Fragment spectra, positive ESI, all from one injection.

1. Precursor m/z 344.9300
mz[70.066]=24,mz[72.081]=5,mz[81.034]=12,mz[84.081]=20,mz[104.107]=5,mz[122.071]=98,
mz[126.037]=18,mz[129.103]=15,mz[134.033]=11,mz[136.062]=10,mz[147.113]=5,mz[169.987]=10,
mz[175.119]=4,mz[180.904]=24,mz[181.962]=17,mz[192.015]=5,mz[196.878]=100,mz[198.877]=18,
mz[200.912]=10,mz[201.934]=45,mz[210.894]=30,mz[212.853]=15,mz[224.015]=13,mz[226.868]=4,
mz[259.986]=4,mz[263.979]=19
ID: By mass alone: 136.062 C5H6N5+, 129.103 C6H13N2O+, 122.071 C6H8N3+, 84.081 C5H10N+, 81.034 C5H5O+, 70.066 C4H8N+. Commonly read as 84.081 (lysine or pipecolate immonium), 70.066 (proline immonium), though other structures fit. Retention time: 15 s.

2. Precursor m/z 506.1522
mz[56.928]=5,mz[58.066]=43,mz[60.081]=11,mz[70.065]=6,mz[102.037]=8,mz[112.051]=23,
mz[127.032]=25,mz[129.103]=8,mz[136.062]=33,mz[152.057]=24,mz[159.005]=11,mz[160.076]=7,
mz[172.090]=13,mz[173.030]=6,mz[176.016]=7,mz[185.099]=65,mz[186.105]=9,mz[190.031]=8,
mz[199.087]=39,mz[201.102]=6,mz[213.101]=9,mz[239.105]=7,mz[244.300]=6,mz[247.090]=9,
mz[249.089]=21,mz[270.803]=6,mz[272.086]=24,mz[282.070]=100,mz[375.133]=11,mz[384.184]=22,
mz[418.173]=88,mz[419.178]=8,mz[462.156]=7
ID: By mass alone: 136.062 C5H6N5+, 129.103 C6H13N2O+, 112.051 C4H6N3O+, 70.065 C4H8N+, 60.081 C3H10N+, 58.066 C3H8N+. Commonly read as 136.062 (protonated adenine), though other structures fit. Retention time: 25 s.

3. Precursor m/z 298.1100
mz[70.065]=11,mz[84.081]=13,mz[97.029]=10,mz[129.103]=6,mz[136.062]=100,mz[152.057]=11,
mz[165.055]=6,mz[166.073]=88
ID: By mass alone: 166.073 C6H8N5O+, 136.062 C5H6N5+, 97.029 C5H5O2+, 84.081 C5H10N+, 70.065 C4H8N+. Commonly read as 136.062 (protonated adenine), though other structures fit. Retention time: 26 s.

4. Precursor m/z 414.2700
mz[68.019]=4,mz[70.066]=100 C4H8N+,mz[72.081]=21 C4H10N+,mz[76.889]=5,mz[84.044]=11 C4H6NO+,mz[84.081]=45 C5H10N+,
mz[86.097]=57 C5H12N+,mz[88.040]=9 C3H6NO2+,mz[102.055]=6 C4H8NO2+,mz[110.071]=7 C5H8N3+,mz[120.081]=10 C8H10N+,mz[122.894]=5,
mz[129.102]=65 C6H13N2O+,mz[175.822]=5,mz[183.150]=7 C10H19N2O+,mz[186.124]=6 C8H16N3O2+,mz[350.247]=5,mz[414.274]=7 C19H36N5O5+ (precursor)
ID: Likely formula C19H35N5O5 ([M+H]+, ion C19H36N5O5+). Estimated probability 0.85. Retention time: 177 s.

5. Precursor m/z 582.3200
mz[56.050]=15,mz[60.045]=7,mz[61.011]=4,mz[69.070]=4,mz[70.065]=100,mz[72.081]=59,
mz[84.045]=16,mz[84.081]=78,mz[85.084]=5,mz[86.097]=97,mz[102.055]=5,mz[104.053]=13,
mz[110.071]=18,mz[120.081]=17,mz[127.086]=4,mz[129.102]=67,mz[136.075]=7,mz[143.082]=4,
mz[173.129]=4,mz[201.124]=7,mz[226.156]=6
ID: By mass alone: 129.102 C6H13N2O+, 120.081 C8H10N+, 110.071 C5H8N3+, 86.097 C5H12N+, 84.081 C5H10N+, 84.045 C4H6NO+, 72.081 C4H10N+, 70.065 C4H8N+, 60.045 C2H6NO+, 56.050 C3H6N+. Commonly read as 120.081 (phenylalanine immonium), 110.071 (histidine immonium), 86.097 (leucine or isoleucine immonium), though other structures fit. Formula candidates: C29H48N3O7S+ (score 0.34, explains 92%). Retention time: 209 s.

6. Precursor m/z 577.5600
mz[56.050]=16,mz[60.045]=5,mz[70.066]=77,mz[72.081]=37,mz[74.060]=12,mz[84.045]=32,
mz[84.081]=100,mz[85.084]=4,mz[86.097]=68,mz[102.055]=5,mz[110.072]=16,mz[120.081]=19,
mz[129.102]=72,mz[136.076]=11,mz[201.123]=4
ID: By mass alone: 136.076 C8H10NO+, 129.102 C6H13N2O+, 120.081 C8H10N+, 110.072 C5H8N3+, 86.097 C5H12N+, 84.081 C5H10N+, 84.045 C4H6NO+, 74.060 C3H8NO+, 72.081 C4H10N+, 70.066 C4H8N+, 60.045 C2H6NO+, 56.050 C3H6N+. Commonly read as 120.081 (phenylalanine immonium), 110.072 (histidine immonium), 86.097 (leucine or isoleucine immonium), though other structures fit. Retention time: 209 s.

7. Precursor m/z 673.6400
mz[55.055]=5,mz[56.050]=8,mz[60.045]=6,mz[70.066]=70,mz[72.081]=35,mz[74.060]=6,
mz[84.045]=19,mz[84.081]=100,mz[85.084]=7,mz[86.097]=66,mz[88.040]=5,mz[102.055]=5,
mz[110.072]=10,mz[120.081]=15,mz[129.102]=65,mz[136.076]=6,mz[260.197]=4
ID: By mass alone: 136.076 C8H10NO+, 129.102 C6H13N2O+, 120.081 C8H10N+, 110.072 C5H8N3+, 102.055 C4H8NO2+, 86.097 C5H12N+, 84.081 C5H10N+, 84.045 C4H6NO+, 74.060 C3H8NO+, 72.081 C4H10N+, 70.066 C4H8N+, 60.045 C2H6NO+, 56.050 C3H6N+, 55.055 C4H7+. Commonly read as 120.081 (phenylalanine immonium), 86.097 (leucine or isoleucine immonium), 84.081 (lysine or pipecolate immonium), though other structures fit. Formula candidates: C47H81N2+ (score 0.37, explains 54%). Retention time: 211 s.

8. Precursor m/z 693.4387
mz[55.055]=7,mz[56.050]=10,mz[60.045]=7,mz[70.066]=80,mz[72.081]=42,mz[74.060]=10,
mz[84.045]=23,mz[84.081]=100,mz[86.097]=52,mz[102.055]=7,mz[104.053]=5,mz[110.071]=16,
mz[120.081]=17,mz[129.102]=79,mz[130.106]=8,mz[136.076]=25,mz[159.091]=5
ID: By mass alone: 136.076 C8H10NO+, 129.102 C6H13N2O+, 120.081 C8H10N+, 110.071 C5H8N3+, 102.055 C4H8NO2+, 86.097 C5H12N+, 84.081 C5H10N+, 84.045 C4H6NO+, 74.060 C3H8NO+, 72.081 C4H10N+, 70.066 C4H8N+, 60.045 C2H6NO+, 56.050 C3H6N+, 55.055 C4H7+. Commonly read as 136.076 (tyrosine immonium), 120.081 (phenylalanine immonium), 110.071 (histidine immonium), though other structures fit. Retention time: 213 s.

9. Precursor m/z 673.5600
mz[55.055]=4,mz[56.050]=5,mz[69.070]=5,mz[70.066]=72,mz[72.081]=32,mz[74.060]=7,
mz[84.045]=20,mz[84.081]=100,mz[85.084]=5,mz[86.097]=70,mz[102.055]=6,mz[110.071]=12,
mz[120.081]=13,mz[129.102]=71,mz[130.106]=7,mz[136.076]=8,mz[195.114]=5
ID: By mass alone: 136.076 C8H10NO+, 129.102 C6H13N2O+, 120.081 C8H10N+, 110.071 C5H8N3+, 102.055 C4H8NO2+, 86.097 C5H12N+, 84.081 C5H10N+, 84.045 C4H6NO+, 74.060 C3H8NO+, 72.081 C4H10N+, 70.066 C4H8N+, 56.050 C3H6N+. Commonly read as 86.097 (leucine or isoleucine immonium), 84.081 (lysine or pipecolate immonium), 84.045 (glutamate or glutamine fragment), though other structures fit. Retention time: 214 s.

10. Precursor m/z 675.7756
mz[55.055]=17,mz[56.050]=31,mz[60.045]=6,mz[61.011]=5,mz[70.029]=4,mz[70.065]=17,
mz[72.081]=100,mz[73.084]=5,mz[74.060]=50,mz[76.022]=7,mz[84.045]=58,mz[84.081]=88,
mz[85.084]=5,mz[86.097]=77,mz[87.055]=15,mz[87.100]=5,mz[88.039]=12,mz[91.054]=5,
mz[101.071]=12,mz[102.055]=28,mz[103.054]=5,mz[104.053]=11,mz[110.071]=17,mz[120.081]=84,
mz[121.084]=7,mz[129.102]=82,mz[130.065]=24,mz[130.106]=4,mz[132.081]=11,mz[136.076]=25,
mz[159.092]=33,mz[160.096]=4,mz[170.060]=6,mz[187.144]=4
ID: By mass alone: 159.092 C10H11N2+, 136.076 C8H10NO+, 132.081 C9H10N+, 130.065 C9H8N+, 129.102 C6H13N2O+, 120.081 C8H10N+, 110.071 C5H8N3+, 103.054 C8H7+, 102.055 C4H8NO2+, 101.071 C4H9N2O+, 88.039 C3H6NO2+, 87.055 C3H7N2O+, 86.097 C5H12N+, 84.081 C5H10N+, 84.045 C4H6NO+, 74.060 C3H8NO+, 72.081 C4H10N+, 70.065 C4H8N+, 60.045 C2H6NO+, 56.050 C3H6N+, 55.055 C4H7+. Commonly read as 159.092 (tryptophan immonium), 136.076 (tyrosine immonium), 130.065 (indole methylene), though other structures fit. Retention time: 235 s.

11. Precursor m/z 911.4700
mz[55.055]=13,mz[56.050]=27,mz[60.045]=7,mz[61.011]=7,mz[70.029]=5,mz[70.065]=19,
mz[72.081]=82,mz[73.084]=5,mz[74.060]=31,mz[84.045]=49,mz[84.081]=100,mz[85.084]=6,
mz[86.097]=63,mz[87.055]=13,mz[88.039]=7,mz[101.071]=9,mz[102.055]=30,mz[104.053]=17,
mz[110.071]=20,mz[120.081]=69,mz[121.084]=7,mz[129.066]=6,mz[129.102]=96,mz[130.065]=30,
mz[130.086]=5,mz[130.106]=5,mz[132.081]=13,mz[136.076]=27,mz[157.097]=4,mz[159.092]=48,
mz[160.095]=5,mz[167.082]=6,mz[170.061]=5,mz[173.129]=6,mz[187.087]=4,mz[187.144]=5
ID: By mass alone: 173.129 C8H17N2O2+, 167.082 C8H11N2O2+, 159.092 C10H11N2+, 136.076 C8H10NO+, 132.081 C9H10N+, 130.065 C9H8N+, 129.102 C6H13N2O+, 129.066 C5H9N2O2+, 120.081 C8H10N+, 110.071 C5H8N3+, 102.055 C4H8NO2+, 101.071 C4H9N2O+, 88.039 C3H6NO2+, 87.055 C3H7N2O+, 86.097 C5H12N+, 84.081 C5H10N+, 84.045 C4H6NO+, 74.060 C3H8NO+, 72.081 C4H10N+, 70.065 C4H8N+, 70.029 C3H4NO+, 60.045 C2H6NO+, 56.050 C3H6N+, 55.055 C4H7+. Commonly read as 159.092 (tryptophan immonium), 136.076 (tyrosine immonium), 130.065 (indole methylene), though other structures fit. Retention time: 237 s.

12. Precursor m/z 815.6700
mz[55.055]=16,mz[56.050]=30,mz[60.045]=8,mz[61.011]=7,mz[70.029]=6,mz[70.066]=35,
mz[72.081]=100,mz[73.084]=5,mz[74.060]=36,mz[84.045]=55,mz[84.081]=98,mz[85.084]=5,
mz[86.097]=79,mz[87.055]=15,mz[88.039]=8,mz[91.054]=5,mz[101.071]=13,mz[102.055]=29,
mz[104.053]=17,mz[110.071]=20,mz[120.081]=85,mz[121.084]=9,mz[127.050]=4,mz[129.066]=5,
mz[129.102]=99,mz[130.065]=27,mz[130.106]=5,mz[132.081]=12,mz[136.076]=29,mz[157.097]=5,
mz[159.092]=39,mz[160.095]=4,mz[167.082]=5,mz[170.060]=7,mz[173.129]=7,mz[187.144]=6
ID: By mass alone: 173.129 C8H17N2O2+, 167.082 C8H11N2O2+, 159.092 C10H11N2+, 136.076 C8H10NO+, 132.081 C9H10N+, 130.065 C9H8N+, 129.102 C6H13N2O+, 120.081 C8H10N+, 110.071 C5H8N3+, 102.055 C4H8NO2+, 101.071 C4H9N2O+, 88.039 C3H6NO2+, 87.055 C3H7N2O+, 86.097 C5H12N+, 84.081 C5H10N+, 84.045 C4H6NO+, 74.060 C3H8NO+, 72.081 C4H10N+, 70.066 C4H8N+, 70.029 C3H4NO+, 60.045 C2H6NO+, 56.050 C3H6N+, 55.055 C4H7+. Commonly read as 159.092 (tryptophan immonium), 136.076 (tyrosine immonium), 130.065 (indole methylene), though other structures fit. Retention time: 239 s.

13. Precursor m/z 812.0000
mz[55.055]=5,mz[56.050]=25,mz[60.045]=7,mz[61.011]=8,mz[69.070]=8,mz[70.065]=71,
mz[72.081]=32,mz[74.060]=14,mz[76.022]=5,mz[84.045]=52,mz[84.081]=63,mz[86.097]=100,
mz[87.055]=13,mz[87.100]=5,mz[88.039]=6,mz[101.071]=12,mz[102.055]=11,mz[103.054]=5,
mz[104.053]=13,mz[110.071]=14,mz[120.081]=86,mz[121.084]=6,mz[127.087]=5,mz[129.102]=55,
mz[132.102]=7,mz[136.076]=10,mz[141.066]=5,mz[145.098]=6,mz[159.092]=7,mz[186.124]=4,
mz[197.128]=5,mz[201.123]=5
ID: By mass alone: 159.092 C10H11N2+, 145.098 C6H13N2O2+, 141.066 C6H9N2O2+, 136.076 C8H10NO+, 132.102 C6H14NO2+, 129.102 C6H13N2O+, 120.081 C8H10N+, 110.071 C5H8N3+, 102.055 C4H8NO2+, 101.071 C4H9N2O+, 88.039 C3H6NO2+, 87.055 C3H7N2O+, 86.097 C5H12N+, 84.081 C5H10N+, 84.045 C4H6NO+, 74.060 C3H8NO+, 72.081 C4H10N+, 70.065 C4H8N+, 69.070 C5H9+, 60.045 C2H6NO+, 56.050 C3H6N+. Commonly read as 120.081 (phenylalanine immonium), 86.097 (leucine or isoleucine immonium), 84.081 (lysine or pipecolate immonium), though other structures fit. Retention time: 246 s.

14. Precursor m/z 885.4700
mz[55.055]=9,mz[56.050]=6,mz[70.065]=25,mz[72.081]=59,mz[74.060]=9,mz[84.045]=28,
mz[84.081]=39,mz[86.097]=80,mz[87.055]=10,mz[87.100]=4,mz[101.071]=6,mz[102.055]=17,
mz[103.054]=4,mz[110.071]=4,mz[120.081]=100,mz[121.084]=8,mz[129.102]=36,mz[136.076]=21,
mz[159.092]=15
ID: By mass alone: 159.092 C10H11N2+, 136.076 C8H10NO+, 129.102 C6H13N2O+, 120.081 C8H10N+, 102.055 C4H8NO2+, 101.071 C4H9N2O+, 87.055 C3H7N2O+, 86.097 C5H12N+, 84.081 C5H10N+, 84.045 C4H6NO+, 74.060 C3H8NO+, 72.081 C4H10N+, 70.065 C4H8N+, 56.050 C3H6N+, 55.055 C4H7+. Commonly read as 136.076 (tyrosine immonium), 120.081 (phenylalanine immonium), 86.097 (leucine or isoleucine immonium), though other structures fit. Retention time: 250 s.

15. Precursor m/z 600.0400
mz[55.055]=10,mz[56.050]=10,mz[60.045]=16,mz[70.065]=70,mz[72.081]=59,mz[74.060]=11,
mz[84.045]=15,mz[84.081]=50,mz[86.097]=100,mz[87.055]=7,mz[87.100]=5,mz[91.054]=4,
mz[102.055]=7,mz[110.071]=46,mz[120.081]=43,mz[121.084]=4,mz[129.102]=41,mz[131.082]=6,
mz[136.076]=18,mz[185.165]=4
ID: By mass alone: 136.076 C8H10NO+, 131.082 C5H11N2O2+, 129.102 C6H13N2O+, 120.081 C8H10N+, 110.071 C5H8N3+, 102.055 C4H8NO2+, 87.055 C3H7N2O+, 86.097 C5H12N+, 84.081 C5H10N+, 84.045 C4H6NO+, 74.060 C3H8NO+, 72.081 C4H10N+, 70.065 C4H8N+, 60.045 C2H6NO+, 56.050 C3H6N+, 55.055 C4H7+. Commonly read as 136.076 (tyrosine immonium), 120.081 (phenylalanine immonium), 110.071 (histidine immonium), though other structures fit. Retention time: 266 s.

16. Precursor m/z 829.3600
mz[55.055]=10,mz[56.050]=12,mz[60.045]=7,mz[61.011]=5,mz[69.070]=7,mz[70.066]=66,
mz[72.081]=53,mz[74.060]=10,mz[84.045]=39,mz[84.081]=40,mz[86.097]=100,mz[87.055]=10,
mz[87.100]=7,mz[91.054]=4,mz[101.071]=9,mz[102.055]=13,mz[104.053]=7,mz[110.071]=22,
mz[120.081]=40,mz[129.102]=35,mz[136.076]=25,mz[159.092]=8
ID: By mass alone: 159.092 C10H11N2+, 136.076 C8H10NO+, 129.102 C6H13N2O+, 120.081 C8H10N+, 110.071 C5H8N3+, 102.055 C4H8NO2+, 101.071 C4H9N2O+, 87.055 C3H7N2O+, 86.097 C5H12N+, 84.081 C5H10N+, 84.045 C4H6NO+, 74.060 C3H8NO+, 72.081 C4H10N+, 70.066 C4H8N+, 69.070 C5H9+, 60.045 C2H6NO+, 56.050 C3H6N+, 55.055 C4H7+. Commonly read as 136.076 (tyrosine immonium), 120.081 (phenylalanine immonium), 110.071 (histidine immonium), though other structures fit. Retention time: 297 s.

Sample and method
Species: Mus musculus
Instrument: Q Exactive
Method: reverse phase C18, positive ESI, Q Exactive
Extract: methanol-water (1:1)
Material: duodenum
Data set: ABX 3D Mouse Plates 1-16
Accession: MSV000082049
